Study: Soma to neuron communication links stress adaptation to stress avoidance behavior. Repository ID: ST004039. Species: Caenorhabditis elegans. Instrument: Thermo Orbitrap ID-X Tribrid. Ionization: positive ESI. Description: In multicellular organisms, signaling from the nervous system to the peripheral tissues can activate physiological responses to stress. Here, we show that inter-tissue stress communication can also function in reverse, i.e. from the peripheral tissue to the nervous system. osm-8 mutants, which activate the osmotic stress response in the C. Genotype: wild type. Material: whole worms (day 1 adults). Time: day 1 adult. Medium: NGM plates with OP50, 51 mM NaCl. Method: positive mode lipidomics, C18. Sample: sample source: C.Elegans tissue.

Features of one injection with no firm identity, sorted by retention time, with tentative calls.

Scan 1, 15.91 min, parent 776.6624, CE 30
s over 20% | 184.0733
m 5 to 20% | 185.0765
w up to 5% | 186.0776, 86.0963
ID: Best ion formula, uncertain: C43H91N3O6P+. Another ion of the same compound would help confirm this. The spectrum may be mixed.
Annotated peaks: m/z 184.0733 C5H15NO4P+

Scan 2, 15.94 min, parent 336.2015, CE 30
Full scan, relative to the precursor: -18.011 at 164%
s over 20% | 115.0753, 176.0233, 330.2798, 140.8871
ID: Best ion formula, uncertain: C15H30NO7+. Another ion of the same compound would help confirm this. Some main peaks are unassigned, so the spectrum may be mixed.

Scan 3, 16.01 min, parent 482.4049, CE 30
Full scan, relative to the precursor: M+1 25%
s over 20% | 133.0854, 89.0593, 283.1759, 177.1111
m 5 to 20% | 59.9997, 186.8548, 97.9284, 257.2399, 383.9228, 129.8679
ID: [M+NH4]+ of C25H52O7; a weak lead is CCCCCCCCCCCCCOCCOCCOCCOCCOCCOCCO or something close to it.
Candidates for C25H52O7 [M+NH4]+, with the chance of each: CCCCCCCCCCCCCOCCOCCOCCOCCOCCOCCO 0.43 | none of these 0.57
